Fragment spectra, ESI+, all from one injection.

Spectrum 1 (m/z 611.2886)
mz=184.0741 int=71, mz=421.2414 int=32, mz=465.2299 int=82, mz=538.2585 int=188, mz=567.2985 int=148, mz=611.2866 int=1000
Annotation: Mass differences fit CO2 to 567.2985, C6H10O4 to 465.2299. Formula: undetermined. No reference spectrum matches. RT = 926 s

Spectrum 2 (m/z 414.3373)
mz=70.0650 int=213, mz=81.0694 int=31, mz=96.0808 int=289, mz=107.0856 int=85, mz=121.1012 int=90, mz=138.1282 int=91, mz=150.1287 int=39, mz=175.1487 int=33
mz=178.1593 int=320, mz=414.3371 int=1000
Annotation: Candidate ion formulas, none certain: C27H44NO2+ 0.72. The first would be C27H43NO2 as [M+H]+. If C27H44NO2+: fragment formulas: 178.1593 C12H20N+, 175.1487 C13H19+, 138.1282 C9H16N+, 121.1012 C9H13+, 107.0856 C8H11+, 96.0808 C6H10N+, 81.0694 C6H9+, 70.0650 C4H8N+. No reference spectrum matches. RT = 936 s

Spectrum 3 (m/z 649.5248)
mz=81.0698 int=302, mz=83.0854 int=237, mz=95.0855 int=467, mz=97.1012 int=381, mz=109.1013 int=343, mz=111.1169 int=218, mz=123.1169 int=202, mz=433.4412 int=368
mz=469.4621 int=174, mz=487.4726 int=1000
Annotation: [M+H]+ of C36H72O9; a weak lead is 1-(O-glucopyranosyl)-(1,3R,27S,29R)-triacontanetetrol, CC(O)CC(O)CCCCCCCCCCCCCCCCCCCCCCCC(O)CCOC1OC(CO)C(O)C(O)C1O or something close to it. Likely class: Fatty Acyls. Estimated probability 0.61. RT = 947 s.
Peaks:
  m/z 81.0698 C6H9+
  m/z 83.0854 C6H11+
  m/z 95.0855 C7H11+
  m/z 97.1012 C7H13+
  m/z 109.1013 C8H13+
  m/z 111.1169 C8H15+
  m/z 123.1169 C9H15+
  m/z 469.4621 C30H61O3+
  m/z 487.4726 C30H63O4+
Structure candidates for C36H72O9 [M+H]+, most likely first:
  0.61 1-(O-glucopyranosyl)-(1,3R,27S,29R)-triacontanetetrol, CC(O)CC(O)CCCCCCCCCCCCCCCCCCCCCCCC(O)CCOC1OC(CO)C(O)C(O)C1O
  0.39 not listed

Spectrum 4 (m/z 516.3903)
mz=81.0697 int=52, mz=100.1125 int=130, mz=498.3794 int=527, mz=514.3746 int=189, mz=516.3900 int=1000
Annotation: Tentative composition C29H50N5O3+. Estimated probability 0.52. RT = 953 s.
Peaks:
  m/z 81.0697 C6H9+
  m/z 100.1125 C6H14N+
  m/z 498.3794 C29H48N5O2+ (H2O lost)
  m/z 516.3900 C29H50N5O3+ (precursor)

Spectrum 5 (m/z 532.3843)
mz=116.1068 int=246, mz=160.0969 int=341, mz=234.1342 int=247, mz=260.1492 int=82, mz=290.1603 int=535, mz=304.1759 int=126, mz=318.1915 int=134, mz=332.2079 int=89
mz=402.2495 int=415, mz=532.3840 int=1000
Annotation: Candidate ion formulas, none certain: C28H54NO8+ 0.71. If C28H54NO8+: peaks explained: 402.2495 C20H36NO7+, 318.1915 C15H28NO6+, 304.1759 C14H26NO6+, 290.1603 C13H24NO6+, 260.1492 C12H22NO5+, 234.1342 C10H20NO5+, 160.0969 C7H14NO3+, 116.1068 C6H14NO+. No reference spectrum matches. RT = 965 s

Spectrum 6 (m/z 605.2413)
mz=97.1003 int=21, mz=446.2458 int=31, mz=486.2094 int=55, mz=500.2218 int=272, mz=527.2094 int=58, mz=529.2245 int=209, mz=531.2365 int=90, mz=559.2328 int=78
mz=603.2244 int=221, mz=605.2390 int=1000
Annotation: Ion C35H33N4O6+, likely [M+H]+ of C35H32N4O6; structure open. Likely class: Tetrapyrroles and derivatives. Estimated probability 0.78. RT = 974 s.
Peaks:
  m/z 97.1003 C7H13+
  m/z 446.2458 C32H32NO+
  m/z 500.2218 C34H30NO3+
  m/z 527.2094 C33H27N4O3+ (C2H6O3 lost)
  m/z 529.2245 C33H29N4O3+ (C2H4O3 lost)
  m/z 531.2365 C33H31N4O3+ (C2H2O3 lost)
  m/z 559.2328 C34H31N4O4+ (CH2O2 lost)
  m/z 605.2390 C35H33N4O6+ (precursor)
Structure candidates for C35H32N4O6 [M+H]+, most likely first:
  0.30 C=Cc1c(C)c2cc3nc(c4c5[nH]c(cc6nc(cc1[nH]2)C(C)=C6CC)c(C)c5C(=O)C4(O)C(=O)OC)C(C=CC(=O)O)=C3C
  0.70 not listed

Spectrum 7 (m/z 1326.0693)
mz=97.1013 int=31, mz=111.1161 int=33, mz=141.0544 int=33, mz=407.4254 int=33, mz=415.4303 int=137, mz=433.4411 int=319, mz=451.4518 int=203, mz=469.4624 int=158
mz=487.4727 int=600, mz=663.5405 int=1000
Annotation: Ion C74H149O18+, likely [2M+H]+ of C37H74O9; structure open. Another ion of the same compound would help confirm this. Estimated probability 0.72. RT = 1010 s.
Peaks:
  m/z 415.4303 C30H55+
  m/z 433.4411 C30H57O+
  m/z 451.4518 C30H59O2+
  m/z 469.4624 C30H61O3+
  m/z 487.4727 C30H63O4+

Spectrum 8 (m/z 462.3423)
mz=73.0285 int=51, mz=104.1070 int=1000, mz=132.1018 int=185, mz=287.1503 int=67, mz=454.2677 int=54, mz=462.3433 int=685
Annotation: [M+H]+ of C24H47NO7; a weak lead is LDGCC 14:0, CCCCCCCCCCCCCC(=O)OCC(O)COC(OCC[N+](C)(C)C)C(=O)[O-] or something close to it. Estimated probability 0.63. RT = 1015 s.
Peaks:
  m/z 73.0285 C3H5O2+
  m/z 104.1070 C5H14NO+
  m/z 132.1018 C6H14NO2+
  m/z 462.3433 C24H48NO7+ (precursor)
Structure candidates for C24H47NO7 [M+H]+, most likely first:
  0.63 LDGCC 14:0, CCCCCCCCCCCCCC(=O)OCC(O)COC(OCC[N+](C)(C)C)C(=O)[O-]
  0.37 not listed

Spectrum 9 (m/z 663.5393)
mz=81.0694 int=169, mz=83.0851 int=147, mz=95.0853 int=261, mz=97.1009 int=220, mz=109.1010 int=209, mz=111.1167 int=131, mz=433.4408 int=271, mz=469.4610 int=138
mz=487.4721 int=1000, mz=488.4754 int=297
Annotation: Ion C37H75O9+, likely [M+H]+ of C37H74O9; structure open. Estimated probability 0.81. RT = 1030 s.
Peaks:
  m/z 81.0694 C6H9+
  m/z 83.0851 C6H11+
  m/z 95.0853 C7H11+
  m/z 97.1009 C7H13+
  m/z 109.1010 C8H13+
  m/z 111.1167 C8H15+
  m/z 469.4610 C30H61O3+
  m/z 487.4721 C30H63O4+

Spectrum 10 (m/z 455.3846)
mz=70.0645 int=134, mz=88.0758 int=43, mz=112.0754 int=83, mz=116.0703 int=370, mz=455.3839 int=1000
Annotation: Tentative composition C26H51N2O4+. Estimated probability 0.52. RT = 1030 s.
Peaks:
  m/z 70.0645 C4H8N+
  m/z 88.0758 C4H10NO+
  m/z 112.0754 C6H10NO+
  m/z 116.0703 C5H10NO2+
  m/z 455.3839 C26H51N2O4+ (precursor)
Structure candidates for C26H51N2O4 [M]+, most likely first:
  0.28 CCCCCCC(O)CC=CCCCCCCCC(=O)NC(CCC)(C(=O)O)[N+](C)(C)C
  0.72 not listed

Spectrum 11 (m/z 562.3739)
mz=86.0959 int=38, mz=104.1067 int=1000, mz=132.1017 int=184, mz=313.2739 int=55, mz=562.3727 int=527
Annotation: [M+H]+ of C32H51NO7; a weak lead is LDGCC 22:6, CCC=CCC=CCC=CCC=CCC=CCC=CCCC(=O)OCC(O)COC(OCC[N+](C)(C)C)C(=O)[O-] or something close to it. Likely class: Glycerolipids. Estimated probability 0.66. RT = 1036 s.
Peaks:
  m/z 104.1067 C5H14NO+
  m/z 132.1017 C6H14NO2+
  m/z 313.2739 C19H37O3+
  m/z 562.3727 C32H52NO7+ (precursor)
Structure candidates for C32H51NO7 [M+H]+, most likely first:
  0.66 LDGCC 22:6, CCC=CCC=CCC=CCC=CCC=CCC=CCCC(=O)OCC(O)COC(OCC[N+](C)(C)C)C(=O)[O-]
  0.03 CCC=CCC=CCC=CCC=CCC=CCC=CCCC(=O)OC(CO)COC(OCC[N+](C)(C)C)C(=O)[O-] (in silico)
  0.31 not listed

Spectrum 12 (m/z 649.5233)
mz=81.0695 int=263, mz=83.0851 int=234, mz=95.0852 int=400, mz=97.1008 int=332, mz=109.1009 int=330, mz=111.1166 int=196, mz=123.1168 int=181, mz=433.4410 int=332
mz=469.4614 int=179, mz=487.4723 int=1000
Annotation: [M+H]+ of C36H72O9; a weak lead is 1-(O-glucopyranosyl)-(1,3R,27S,29R)-triacontanetetrol, CC(O)CC(O)CCCCCCCCCCCCCCCCCCCCCCCC(O)CCOC1OC(CO)C(O)C(O)C1O or something close to it. Likely class: Fatty Acyls. Estimated probability 0.52. RT = 1037 s.
Peaks:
  m/z 81.0695 C6H9+
  m/z 83.0851 C6H11+
  m/z 95.0852 C7H11+
  m/z 97.1008 C7H13+
  m/z 109.1009 C8H13+
  m/z 111.1166 C8H15+
  m/z 123.1168 C9H15+
  m/z 469.4614 C30H61O3+
  m/z 487.4723 C30H63O4+
Structure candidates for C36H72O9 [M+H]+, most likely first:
  0.46 1-(O-glucopyranosyl)-(1,3R,27S,29R)-triacontanetetrol, CC(O)CC(O)CCCCCCCCCCCCCCCCCCCCCCCC(O)CCOC1OC(CO)C(O)C(O)C1O
  0.54 not listed

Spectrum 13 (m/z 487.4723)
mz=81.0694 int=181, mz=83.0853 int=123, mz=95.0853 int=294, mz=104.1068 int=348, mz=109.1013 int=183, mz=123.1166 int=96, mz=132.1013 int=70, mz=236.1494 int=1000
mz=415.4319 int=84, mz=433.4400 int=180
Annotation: Mass differences fit 3 H2O to 433.4400. By mass alone: 123.1166 C9H15+, 109.1013 C8H13+, 104.1068 C5H14NO+, 95.0853 C7H11+, 83.0853 C6H11+, 81.0694 C6H9+. Possible markers: 104.1068 (choline). Formula: undetermined. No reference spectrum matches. RT = 1040 s

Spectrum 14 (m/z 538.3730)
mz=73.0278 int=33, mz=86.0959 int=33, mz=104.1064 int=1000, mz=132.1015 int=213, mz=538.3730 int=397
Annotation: Candidate ion formulas, none certain: C30H52NO7+ 0.85. The first would be C30H51NO7 as [M+H]+. If C30H52NO7+: fragments: 132.1015 C6H14NO2+, 104.1064 C5H14NO+. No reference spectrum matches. RT = 1049 s

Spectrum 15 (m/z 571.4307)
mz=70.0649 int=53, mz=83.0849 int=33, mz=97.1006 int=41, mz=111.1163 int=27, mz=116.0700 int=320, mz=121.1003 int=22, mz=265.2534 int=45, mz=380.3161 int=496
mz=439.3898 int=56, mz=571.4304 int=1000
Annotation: Mass differences fit C5H8O4 to 439.3898. Candidate ion formulas, none certain: C31H59N2O7+ 0.63. If C31H59N2O7+: assigned ions: 439.3898 C26H51N2O3+, 380.3161 C23H42NO3+, 265.2534 C18H33O+, 121.1003 C9H13+, 116.0700 C5H10NO2+, 111.1163 C8H15+, 97.1006 C7H13+, 83.0849 C6H11+, 70.0649 C4H8N+. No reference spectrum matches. RT = 1083 s

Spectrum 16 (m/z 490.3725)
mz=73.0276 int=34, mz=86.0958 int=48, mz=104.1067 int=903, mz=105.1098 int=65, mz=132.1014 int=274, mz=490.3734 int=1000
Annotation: [M+H]+ of C26H51NO7; a weak lead is LDGCC 16:0, CCCCCCCCCCCCCCCC(=O)OCC(O)COC(OCC[N+](C)(C)C)C(=O)[O-] or something close to it. Estimated probability 0.70. RT = 1093 s.
Peaks:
  m/z 86.0958 C5H12N+
  m/z 104.1067 C5H14NO+
  m/z 132.1014 C6H14NO2+
  m/z 490.3734 C26H52NO7+ (precursor)
Structure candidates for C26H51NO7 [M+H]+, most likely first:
  0.70 LDGCC 16:0, CCCCCCCCCCCCCCCC(=O)OCC(O)COC(OCC[N+](C)(C)C)C(=O)[O-]
  0.30 not listed

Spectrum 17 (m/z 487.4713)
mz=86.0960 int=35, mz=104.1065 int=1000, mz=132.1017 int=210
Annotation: By mass alone: 132.1017 C6H14NO2+, 104.1065 C5H14NO+. Possible markers: 104.1065 (choline). Formula: undetermined. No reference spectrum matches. RT = 1097 s

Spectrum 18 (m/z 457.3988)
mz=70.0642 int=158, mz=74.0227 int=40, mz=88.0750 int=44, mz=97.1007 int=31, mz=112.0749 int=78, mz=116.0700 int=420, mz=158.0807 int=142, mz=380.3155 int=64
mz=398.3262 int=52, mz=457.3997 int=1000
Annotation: Mass differences fit C3H9N to 398.3262. Candidate ion formulas, none certain: C26H53N2O4+ 0.57. The first would be C26H52N2O4 as [M+H]+. If C26H53N2O4+: peaks explained: 398.3262 C23H44NO4+, 380.3155 C23H42NO3+, 158.0807 C7H12NO3+, 116.0700 C5H10NO2+, 112.0749 C6H10NO+, 97.1007 C7H13+, 88.0750 C4H10NO+, 74.0227 C2H4NO2+, 70.0642 C4H8N+. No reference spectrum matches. RT = 1099 s

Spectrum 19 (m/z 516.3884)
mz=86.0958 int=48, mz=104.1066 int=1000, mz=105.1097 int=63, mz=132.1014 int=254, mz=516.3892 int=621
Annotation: [M+H]+ of C28H53NO7; a weak lead is LDGCC 18:1, CCCCCCCCC=CCCCCCCCC(=O)OCC(O)COC(OCC[N+](C)(C)C)C(=O)[O-] or something close to it. Estimated probability 0.63. RT = 1109 s.
Peaks:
  m/z 86.0958 C5H12N+
  m/z 104.1066 C5H14NO+
  m/z 132.1014 C6H14NO2+
  m/z 516.3892 C28H54NO7+ (precursor)
Structure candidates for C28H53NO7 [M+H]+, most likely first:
  0.63 LDGCC 18:1, CCCCCCCCC=CCCCCCCCC(=O)OCC(O)COC(OCC[N+](C)(C)C)C(=O)[O-]
  0.37 not listed

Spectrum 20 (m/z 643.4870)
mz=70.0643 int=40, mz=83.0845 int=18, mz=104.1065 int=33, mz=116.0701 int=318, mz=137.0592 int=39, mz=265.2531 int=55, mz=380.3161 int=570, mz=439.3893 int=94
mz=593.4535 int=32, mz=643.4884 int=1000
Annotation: By mass alone: 116.0701 C5H10NO2+, 104.1065 C5H14NO+, 70.0643 C4H8N+. Candidate ion formulas, none certain: C35H67N2O8+ 0.28. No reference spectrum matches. RT = 1112 s

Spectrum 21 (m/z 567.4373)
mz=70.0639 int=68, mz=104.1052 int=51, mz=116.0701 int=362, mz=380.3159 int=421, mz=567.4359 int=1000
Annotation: Tentative composition C32H59N2O6+. Estimated probability 0.56. RT = 1119 s.
Peaks:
  m/z 116.0701 C5H10NO2+
  m/z 380.3159 C23H42NO3+
  m/z 567.4359 C32H59N2O6+ (precursor)
Structure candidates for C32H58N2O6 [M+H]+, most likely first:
  0.37 CCCCCCCCC=CCCCCCCCC(=O)NCCC(CNC(=O)C1OC(C)(C)OCC1(C)C)C(=O)O
  0.63 not listed

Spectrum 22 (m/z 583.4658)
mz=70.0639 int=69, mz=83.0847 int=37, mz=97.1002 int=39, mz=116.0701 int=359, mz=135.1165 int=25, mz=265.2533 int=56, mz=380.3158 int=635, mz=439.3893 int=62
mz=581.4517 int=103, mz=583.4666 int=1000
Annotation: By mass alone: 116.0701 C5H10NO2+, 97.1002 C7H13+, 83.0847 C6H11+. Candidate ion formulas, none certain: C33H63N2O6+ 0.28. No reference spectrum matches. RT = 1125 s

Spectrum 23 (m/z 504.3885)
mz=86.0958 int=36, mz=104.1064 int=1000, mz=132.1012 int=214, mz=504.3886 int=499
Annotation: By mass alone: 104.1064 C5H14NO+. Possible markers: 104.1064 (choline). Candidate ion formulas, none certain: C27H54NO7+ 0.83. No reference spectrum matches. RT = 1136 s

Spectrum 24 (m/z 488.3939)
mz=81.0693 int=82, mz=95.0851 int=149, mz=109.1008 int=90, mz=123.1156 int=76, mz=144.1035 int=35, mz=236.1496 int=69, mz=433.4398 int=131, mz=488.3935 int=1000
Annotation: Tentative composition C27H54NO6+. Estimated probability 0.58. RT = 1141 s.
Peaks:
  m/z 81.0693 C6H9+
  m/z 95.0851 C7H11+
  m/z 109.1008 C8H13+
  m/z 123.1156 C9H15+
  m/z 236.1496 C10H22NO5+
  m/z 488.3935 C27H54NO6+ (precursor)

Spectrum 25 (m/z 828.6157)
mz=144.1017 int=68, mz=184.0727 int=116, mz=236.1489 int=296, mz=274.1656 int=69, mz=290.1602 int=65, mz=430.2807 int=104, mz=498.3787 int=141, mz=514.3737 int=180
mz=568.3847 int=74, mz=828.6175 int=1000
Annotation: By mass alone: 144.1017 C7H14NO2+. Formula: undetermined. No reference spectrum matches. RT = 1144 s

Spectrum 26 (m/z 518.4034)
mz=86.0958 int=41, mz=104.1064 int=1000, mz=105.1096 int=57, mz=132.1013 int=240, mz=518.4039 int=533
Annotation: [M+H]+ of C28H55NO7; a weak lead is LDGCC 18:0, CCCCCCCCCCCCCCCCCC(=O)OCC(O)COC(OCC[N+](C)(C)C)C(=O)[O-] or something close to it. Estimated probability 0.61. RT = 1154 s.
Peaks:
  m/z 86.0958 C5H12N+
  m/z 104.1064 C5H14NO+
  m/z 132.1013 C6H14NO2+
  m/z 518.4039 C28H56NO7+ (precursor)
Structure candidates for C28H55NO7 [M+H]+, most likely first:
  0.61 LDGCC 18:0, CCCCCCCCCCCCCCCCCC(=O)OCC(O)COC(OCC[N+](C)(C)C)C(=O)[O-]
  0.39 not listed

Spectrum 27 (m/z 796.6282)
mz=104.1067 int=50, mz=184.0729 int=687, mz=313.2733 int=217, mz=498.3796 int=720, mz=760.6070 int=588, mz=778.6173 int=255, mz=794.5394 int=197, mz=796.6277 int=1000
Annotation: Mass differences fit H2O to 778.6173, 2 H2O to 760.6070. By mass alone: 104.1067 C5H14NO+. Formula: undetermined. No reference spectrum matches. RT = 1154 s

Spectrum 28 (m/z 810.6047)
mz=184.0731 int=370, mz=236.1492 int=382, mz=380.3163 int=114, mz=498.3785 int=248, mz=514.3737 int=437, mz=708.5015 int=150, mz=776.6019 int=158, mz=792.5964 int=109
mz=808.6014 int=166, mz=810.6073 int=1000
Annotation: Mass differences fit H2O to 792.5964. Formula: undetermined. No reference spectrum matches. RT = 1158 s

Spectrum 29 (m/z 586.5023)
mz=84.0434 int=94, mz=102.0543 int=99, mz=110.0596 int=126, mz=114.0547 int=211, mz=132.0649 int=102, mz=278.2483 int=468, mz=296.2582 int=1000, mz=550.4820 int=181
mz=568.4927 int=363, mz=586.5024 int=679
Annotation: A weak lead: Cer 34:1;O5, C34H67NO6, [M+H]+. Estimated probability 0.80. RT = 1161 s.
Peaks:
  m/z 84.0434 C4H6NO+
  m/z 102.0543 C4H8NO2+
  m/z 110.0596 C6H8NO+
  m/z 114.0547 C5H8NO2+
  m/z 132.0649 C5H10NO3+
  m/z 278.2483 C18H32NO+
  m/z 296.2582 C18H34NO2+
  m/z 550.4820 C34H64NO4+ (2 H2O lost)
  m/z 568.4927 C34H66NO5+ (H2O lost)
  m/z 586.5024 C34H68NO6+ (precursor)

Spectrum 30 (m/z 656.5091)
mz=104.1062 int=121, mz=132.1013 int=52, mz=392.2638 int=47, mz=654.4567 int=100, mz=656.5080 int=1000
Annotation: Tentative composition C37H70NO8+. RT = 1161 s.
Peaks:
  m/z 104.1062 C5H14NO+
  m/z 132.1013 C6H14NO2+
  m/z 392.2638 C19H38NO7+
  m/z 656.5080 C37H70NO8+ (precursor)

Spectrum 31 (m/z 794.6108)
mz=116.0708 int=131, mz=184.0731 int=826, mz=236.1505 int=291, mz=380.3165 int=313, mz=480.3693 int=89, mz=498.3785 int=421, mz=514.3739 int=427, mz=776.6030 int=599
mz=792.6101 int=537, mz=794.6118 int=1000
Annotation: By mass alone: 116.0708 C5H10NO2+. Formula: undetermined. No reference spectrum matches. RT = 1164 s

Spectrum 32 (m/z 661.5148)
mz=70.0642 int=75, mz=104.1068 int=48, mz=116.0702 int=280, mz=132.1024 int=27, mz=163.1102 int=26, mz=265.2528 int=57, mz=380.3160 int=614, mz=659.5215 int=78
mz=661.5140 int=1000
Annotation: By mass alone: 116.0702 C5H10NO2+, 104.1068 C5H14NO+, 70.0642 C4H8N+. Candidate ion formulas, none certain: C39H69N2O6+ 0.32. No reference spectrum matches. RT = 1168 s

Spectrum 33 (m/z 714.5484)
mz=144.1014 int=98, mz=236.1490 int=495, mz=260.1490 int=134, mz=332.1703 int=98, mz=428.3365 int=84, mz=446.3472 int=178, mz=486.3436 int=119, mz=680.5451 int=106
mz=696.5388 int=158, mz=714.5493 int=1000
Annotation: Mass differences fit H2O to 696.5388. Candidate ion formulas, none certain: C40H76NO9+ 0.89. The first would be C40H75NO9 as [M+H]+. If C40H76NO9+: main product ions: 696.5388 C40H74NO8+, 486.3436 C26H48NO7+, 446.3472 C24H48NO6+, 428.3365 C24H46NO5+, 332.1703 C15H26NO7+, 260.1490 C12H22NO5+, 236.1490 C10H22NO5+, 144.1014 C7H14NO2+. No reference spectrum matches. RT = 1179 s

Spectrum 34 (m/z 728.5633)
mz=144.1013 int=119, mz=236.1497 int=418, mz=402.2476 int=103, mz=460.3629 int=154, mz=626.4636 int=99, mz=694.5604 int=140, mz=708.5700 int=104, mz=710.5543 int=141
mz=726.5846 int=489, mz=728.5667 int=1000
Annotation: Mass differences fit H2O to 710.5543. Formula: undetermined. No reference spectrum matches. RT = 1204 s

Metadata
Organism or sample type: Dichothrix
Mass spectrometer: impact II
Preparation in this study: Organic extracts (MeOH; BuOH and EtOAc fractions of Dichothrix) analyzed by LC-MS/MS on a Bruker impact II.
This injection: extract: butanol
Project: Sea Urchin Feeding studies
Tags: cyanobacteria, algae, sea urchin, molassamide, dictyol B
Accession: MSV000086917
